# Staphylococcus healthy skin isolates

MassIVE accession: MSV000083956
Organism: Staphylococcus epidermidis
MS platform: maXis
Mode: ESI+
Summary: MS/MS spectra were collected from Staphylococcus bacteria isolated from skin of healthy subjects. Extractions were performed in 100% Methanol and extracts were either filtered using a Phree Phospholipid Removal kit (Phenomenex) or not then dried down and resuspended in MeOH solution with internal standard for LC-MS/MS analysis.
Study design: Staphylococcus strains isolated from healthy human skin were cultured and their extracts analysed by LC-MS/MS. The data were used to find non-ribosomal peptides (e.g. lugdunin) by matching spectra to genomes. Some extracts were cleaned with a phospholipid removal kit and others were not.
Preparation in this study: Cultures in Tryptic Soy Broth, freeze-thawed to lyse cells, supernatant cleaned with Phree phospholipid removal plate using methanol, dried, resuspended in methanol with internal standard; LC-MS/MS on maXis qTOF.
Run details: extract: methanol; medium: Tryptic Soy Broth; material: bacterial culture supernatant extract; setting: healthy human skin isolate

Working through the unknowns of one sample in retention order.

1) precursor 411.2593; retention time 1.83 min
{106.048, 2}; {116.070, 3}; {147.078, 2}; {171.148, 5} "C9H19N2O+"; {213.122, 100} "C10H17N2O3+"; {214.126, 11}; {244.128, 25} "C10H18N3O4+"; {411.259, 4} "C20H35N4O5+ (precursor)"
Assignment: [M+H]+ of C20H34N4O5; probably CC(C)C(N)C(=O)NC(C(=O)N1CCCC1C(=O)N1CCCC1C(=O)O)C(C)C or a near isomer. Confidence 0.73.
Chance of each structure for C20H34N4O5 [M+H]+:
CC(C)C(N)C(=O)NC(C(=O)N1CCCC1C(=O)N1CCCC1C(=O)O)C(C)C (0.73)
not listed (0.27)

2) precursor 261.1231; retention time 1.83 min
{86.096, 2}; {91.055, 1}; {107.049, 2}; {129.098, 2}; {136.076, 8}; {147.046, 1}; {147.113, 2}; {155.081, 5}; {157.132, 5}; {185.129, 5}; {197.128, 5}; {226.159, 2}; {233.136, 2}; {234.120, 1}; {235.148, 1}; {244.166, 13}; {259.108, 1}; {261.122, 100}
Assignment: Ion formula C14H17N2O3+; adduct and structure open. A better scan would help confirm this.

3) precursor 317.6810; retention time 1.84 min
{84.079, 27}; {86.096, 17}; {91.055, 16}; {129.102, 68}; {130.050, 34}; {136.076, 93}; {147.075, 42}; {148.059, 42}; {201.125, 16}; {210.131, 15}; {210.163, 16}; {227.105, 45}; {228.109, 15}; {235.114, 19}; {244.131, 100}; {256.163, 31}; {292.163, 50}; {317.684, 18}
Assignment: Low-mass fragments fit 86.096 C5H12N+, 84.079 C5H10N+. Possible markers: 86.096 (leucine or isoleucine immonium), 84.079 (lysine or pipecolate immonium). Formula: undetermined. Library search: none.

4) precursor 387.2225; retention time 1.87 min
{110.072, 14} "C5H8N3+"; {116.071, 9} "C5H10NO2+"; {173.090, 27} "C7H13N2O3+"; {175.105, 9}; {187.108, 97} "C8H15N2O3+"; {187.142, 14} "C9H19N2O2+"; {188.114, 9}; {215.139, 36} "C10H19N2O3+"; {227.131, 8}; {229.154, 100} "C11H21N2O3+"; {230.160, 12}; {233.146, 13}; {244.128, 20} "C10H18N3O4+"; {270.180, 14} "C13H24N3O3+"; {272.160, 36} "C12H22N3O4+"; {314.210, 7} "C15H28N3O4+"; {385.251, 11}; {387.224, 29} "C17H31N4O6+ (precursor)"
Assignment: C17H31N4O6+; most likely C17H30N4O6 as [M+H]+. No structure assigned. Confidence 0.84.

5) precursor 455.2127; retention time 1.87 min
{110.070, 4}; {133.063, 4}; {167.086, 4} "C13H11+"; {169.128, 3}; {175.115, 4}; {201.124, 3}; {215.137, 100} "C10H19N2O3+"; {216.096, 3}; {216.145, 11}; {244.128, 57} "C10H18N3O4+"; {245.120, 7}; {246.105, 3}; {254.150, 4}; {261.124, 5}; {270.160, 3}; {338.125, 6} "C16H20NO7+"; {453.252, 4}; {455.215, 23} "C20H31N4O8+ (precursor)"
Assignment: C20H31N4O8+; most likely C20H30N4O8 as [M+H]+. No structure assigned. A better scan would help confirm this. Confidence 0.86.
Chance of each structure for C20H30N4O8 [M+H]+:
CC(C)C(NC(=O)C1CCCN1C(=O)C(CCC(=O)O)NC(=O)C1CCC(=O)N1)C(=O)O (in silico) (0.13)
not listed (0.87)

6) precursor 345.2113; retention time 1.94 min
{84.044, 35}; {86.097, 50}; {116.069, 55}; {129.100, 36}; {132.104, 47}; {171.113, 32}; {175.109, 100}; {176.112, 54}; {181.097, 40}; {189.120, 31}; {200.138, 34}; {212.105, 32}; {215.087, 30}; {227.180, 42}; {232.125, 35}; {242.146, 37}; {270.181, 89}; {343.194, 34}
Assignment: Neutral losses: C2H5NO2 to 270.181. Low-mass fragments fit 116.069 C5H10NO2+, 86.097 C5H12N+. Possible markers: 86.097 (leucine or isoleucine immonium). Formula: undetermined. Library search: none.

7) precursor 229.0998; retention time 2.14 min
{125.069, 6}; {153.104, 3}; {181.096, 91} "C9H13N2O2+"; {182.099, 8}; {229.099, 100} "C10H17N2O2S+ (precursor)"
Assignment: Tentatively cyclo(methionylpropyl), CSCCC1NC(=O)C2CCCN2C1=O or a related isomer (C10H16N2O2S, [M+H]+). Confidence 0.59.
Chance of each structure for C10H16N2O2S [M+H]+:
cyclo(methionylpropyl), CSCCC1NC(=O)C2CCCN2C1=O (0.59)
not listed (0.41)

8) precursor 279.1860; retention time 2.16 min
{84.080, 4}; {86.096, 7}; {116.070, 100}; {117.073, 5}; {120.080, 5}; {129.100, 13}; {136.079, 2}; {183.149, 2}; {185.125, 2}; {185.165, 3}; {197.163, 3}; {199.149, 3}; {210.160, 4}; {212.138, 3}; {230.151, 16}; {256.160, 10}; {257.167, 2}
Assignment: Low-mass fragments fit 116.070 C5H10NO2+, 86.096 C5H12N+. Formula: undetermined. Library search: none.

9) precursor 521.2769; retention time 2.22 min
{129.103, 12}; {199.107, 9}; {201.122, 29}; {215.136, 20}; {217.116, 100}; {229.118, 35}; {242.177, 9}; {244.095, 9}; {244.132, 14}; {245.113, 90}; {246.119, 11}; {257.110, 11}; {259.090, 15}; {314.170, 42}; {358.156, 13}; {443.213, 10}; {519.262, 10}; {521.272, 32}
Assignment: Formula: undetermined. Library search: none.

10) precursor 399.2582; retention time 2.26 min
{106.052, 5}; {173.093, 8} "C7H13N2O3+"; {183.147, 18}; {185.161, 16}; {187.106, 26} "C8H15N2O3+"; {197.127, 15} "C10H17N2O2+"; {203.139, 5} "C9H19N2O3+"; {211.071, 6} "C9H11N2O4+"; {211.145, 16} "C11H19N2O2+"; {213.124, 11} "C10H17N2O3+"; {213.157, 9} "C11H21N2O2+"; {229.154, 26} "C11H21N2O3+"; {244.131, 8} "C10H18N3O4+"; {284.194, 14} "C14H26N3O3+"; {300.189, 18} "C14H26N3O4+"; {301.190, 8}; {370.172, 5}; {399.258, 100} "C19H35N4O5+ (precursor)"
Assignment: C19H35N4O5+; most likely C19H34N4O5 as [M+H]+. No structure assigned. Class: Polypeptides. A better scan would help confirm this. Confidence 0.86.

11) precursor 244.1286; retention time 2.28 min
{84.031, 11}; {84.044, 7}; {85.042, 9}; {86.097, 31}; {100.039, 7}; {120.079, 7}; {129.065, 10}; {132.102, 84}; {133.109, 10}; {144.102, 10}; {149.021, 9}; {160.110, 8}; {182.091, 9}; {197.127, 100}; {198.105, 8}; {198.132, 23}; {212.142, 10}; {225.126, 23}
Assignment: Ion formula C10H18N3O4+; adduct and structure open.

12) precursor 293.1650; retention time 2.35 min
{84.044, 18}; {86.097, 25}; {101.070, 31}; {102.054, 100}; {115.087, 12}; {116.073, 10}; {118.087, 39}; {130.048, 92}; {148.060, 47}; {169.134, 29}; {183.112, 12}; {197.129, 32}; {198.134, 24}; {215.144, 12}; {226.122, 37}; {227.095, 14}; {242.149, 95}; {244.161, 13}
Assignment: Low-mass fragments fit 118.087 C5H12NO2+, 115.087 C5H11N2O+, 102.054 C4H8NO2+, 101.070 C4H9N2O+, 86.097 C5H12N+. Possible markers: 86.097 (leucine or isoleucine immonium). Formula: undetermined. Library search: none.

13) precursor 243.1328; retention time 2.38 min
{84.045, 3} "C4H6NO+"; {85.045, 2}; {86.096, 7} "C5H12N+"; {96.047, 2}; {110.070, 1}; {132.100, 23}; {133.108, 2}; {141.063, 2}; {164.123, 1}; {195.092, 1}; {197.128, 43} "C10H17N2O2+"; {198.129, 10}; {216.090, 2}; {217.128, 1}; {225.088, 1}; {225.124, 7} "C11H17N2O3+"; {227.109, 1}; {243.132, 100} "C11H19N2O4+ (precursor)"
Assignment: C11H19N2O4+; most likely C11H18N2O4 as [M+H]+. No structure assigned. A better scan would help confirm this. Confidence 0.91.
Chance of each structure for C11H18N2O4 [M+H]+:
Pyroglutamylleucine, CC(C)CC(NC(=O)C1CCC(=O)N1)C(=O)O (0.29)
PyroglutamylIsoleucine, CCC(C)C(NC(=O)C1CCC(=O)N1)C(=O)O (0.12)
2-[(5-oxopyrrolidine-2-carbonyl)amino]hexanoic acid, CCCCC(NC(=O)C1CCC(=O)N1)C(=O)O (0.06)
not listed (0.53)

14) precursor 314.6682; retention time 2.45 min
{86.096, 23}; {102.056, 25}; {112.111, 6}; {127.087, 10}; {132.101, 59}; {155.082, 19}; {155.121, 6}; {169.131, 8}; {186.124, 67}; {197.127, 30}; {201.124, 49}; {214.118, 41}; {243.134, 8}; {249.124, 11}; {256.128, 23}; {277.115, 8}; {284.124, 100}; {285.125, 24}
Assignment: Low-mass fragments fit 112.111 C7H14N+, 102.056 C4H8NO2+, 86.096 C5H12N+. Possible markers: 86.096 (leucine or isoleucine immonium). Formula: undetermined. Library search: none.

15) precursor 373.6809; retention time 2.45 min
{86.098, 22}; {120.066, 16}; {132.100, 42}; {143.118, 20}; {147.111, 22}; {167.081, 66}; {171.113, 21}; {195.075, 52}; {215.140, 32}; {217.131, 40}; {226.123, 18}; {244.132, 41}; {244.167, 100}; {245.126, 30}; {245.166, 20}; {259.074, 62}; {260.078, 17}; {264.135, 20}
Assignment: Low-mass fragments fit 147.111 C6H15N2O2+, 86.098 C5H12N+. Possible markers: 86.098 (leucine or isoleucine immonium). Formula: undetermined. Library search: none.

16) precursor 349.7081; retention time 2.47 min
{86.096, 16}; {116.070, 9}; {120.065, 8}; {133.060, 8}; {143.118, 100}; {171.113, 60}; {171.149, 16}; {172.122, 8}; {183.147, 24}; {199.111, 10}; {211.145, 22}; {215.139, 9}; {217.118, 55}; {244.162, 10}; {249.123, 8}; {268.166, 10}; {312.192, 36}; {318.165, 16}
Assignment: Low-mass fragments fit 120.065 C4H10NO3+, 116.070 C5H10NO2+, 86.096 C5H12N+. Possible markers: 86.096 (leucine or isoleucine immonium). Formula: undetermined. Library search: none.

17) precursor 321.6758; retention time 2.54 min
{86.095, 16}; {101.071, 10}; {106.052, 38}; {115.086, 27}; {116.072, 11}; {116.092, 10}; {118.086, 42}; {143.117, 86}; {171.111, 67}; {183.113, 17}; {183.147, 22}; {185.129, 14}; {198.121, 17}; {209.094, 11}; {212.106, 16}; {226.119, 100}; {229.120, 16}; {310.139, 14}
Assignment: Low-mass fragments fit 118.086 C5H12NO2+, 116.072 C5H10NO2+, 115.086 C5H11N2O+, 101.071 C4H9N2O+, 86.095 C5H12N+. Possible markers: 86.095 (leucine or isoleucine immonium). Formula: undetermined. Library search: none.

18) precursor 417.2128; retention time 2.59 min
{116.068, 9}; {120.077, 8} "C3H10N3O2+"; {127.086, 26} "C6H11N2O+"; {155.081, 29} "C7H11N2O2+"; {172.114, 29} "C12H14N+"; {201.125, 7}; {217.136, 59}; {218.141, 7}; {229.153, 66} "C11H21N2O3+"; {230.155, 9}; {245.131, 66}; {245.185, 7}; {255.063, 7} "C15H11O4+"; {263.139, 15} "C14H19N2O3+"; {274.152, 11}; {302.149, 95} "C16H20N3O3+"; {303.151, 17}; {417.212, 100} "C21H29N4O5+ (precursor)"
Assignment: C21H29N4O5+; most likely C21H28N4O5 as [M+H]+. No structure assigned. Confidence 0.77.
Chance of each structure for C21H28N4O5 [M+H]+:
NCC(=O)N1CCCC1C(=O)NC(Cc1ccccc1)C(=O)N1CCCC1C(=O)O (in silico) (0.12)
not listed (0.88)

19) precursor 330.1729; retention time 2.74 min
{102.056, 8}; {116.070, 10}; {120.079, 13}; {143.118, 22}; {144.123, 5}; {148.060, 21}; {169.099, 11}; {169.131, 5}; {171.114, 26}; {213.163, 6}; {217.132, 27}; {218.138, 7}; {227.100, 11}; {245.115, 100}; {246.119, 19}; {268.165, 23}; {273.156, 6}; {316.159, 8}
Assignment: Low-mass fragments fit 116.070 C5H10NO2+, 102.056 C4H8NO2+. Formula: undetermined. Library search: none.

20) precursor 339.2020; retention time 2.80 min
{86.097, 10} "C5H12N+"; {116.069, 100}; {120.081, 8} "C8H10N+"; {166.061, 4} "C7H8N3O2+"; {183.147, 3}; {187.103, 4}; {195.083, 6}; {212.113, 4}; {217.137, 4}; {229.154, 5} "C11H21N2O3+"; {233.136, 5}; {239.114, 43} "C10H15N4O3+"; {240.114, 4} "C14H14N3O+"; {245.129, 4}; {251.144, 4}; {261.133, 7} "C13H17N4O2+"; {290.159, 3}; {323.177, 3}
Assignment: Tentative composition C16H27N4O4+. Confidence 0.77.

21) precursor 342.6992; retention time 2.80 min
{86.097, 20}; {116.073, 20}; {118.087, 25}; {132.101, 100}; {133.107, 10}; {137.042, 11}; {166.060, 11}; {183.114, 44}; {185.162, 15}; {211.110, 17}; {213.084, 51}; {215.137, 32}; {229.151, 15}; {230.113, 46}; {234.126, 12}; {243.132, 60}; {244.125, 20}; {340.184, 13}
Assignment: Low-mass fragments fit 118.087 C5H12NO2+, 86.097 C5H12N+. Possible markers: 86.097 (leucine or isoleucine immonium). Formula: undetermined. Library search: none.

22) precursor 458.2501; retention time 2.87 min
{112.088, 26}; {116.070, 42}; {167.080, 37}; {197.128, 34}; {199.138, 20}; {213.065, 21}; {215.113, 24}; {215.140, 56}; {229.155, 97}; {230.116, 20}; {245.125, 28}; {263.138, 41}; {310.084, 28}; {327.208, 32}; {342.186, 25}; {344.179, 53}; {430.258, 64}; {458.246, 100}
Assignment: Neutral losses: CO to 430.258. Low-mass fragments fit 116.070 C5H10NO2+. Formula: undetermined. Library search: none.

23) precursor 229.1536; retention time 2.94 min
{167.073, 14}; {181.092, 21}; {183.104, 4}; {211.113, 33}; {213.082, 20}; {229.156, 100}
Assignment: Tentative composition C11H21N2O3+. This ion alone may not settle the call.

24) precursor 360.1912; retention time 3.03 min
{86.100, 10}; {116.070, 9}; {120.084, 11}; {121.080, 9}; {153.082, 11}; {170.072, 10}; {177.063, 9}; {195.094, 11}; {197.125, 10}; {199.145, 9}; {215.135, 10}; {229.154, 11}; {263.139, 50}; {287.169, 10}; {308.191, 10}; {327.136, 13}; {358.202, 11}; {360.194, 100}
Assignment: Low-mass fragments fit 116.070 C5H10NO2+. Formula: undetermined. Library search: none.

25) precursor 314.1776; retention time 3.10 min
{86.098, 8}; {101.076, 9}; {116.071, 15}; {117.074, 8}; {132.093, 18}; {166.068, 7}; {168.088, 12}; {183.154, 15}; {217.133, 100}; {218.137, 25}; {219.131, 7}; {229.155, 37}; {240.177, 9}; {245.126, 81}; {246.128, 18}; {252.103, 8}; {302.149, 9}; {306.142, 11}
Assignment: Low-mass fragments fit 116.071 C5H10NO2+, 86.098 C5H12N+. Formula: undetermined. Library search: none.
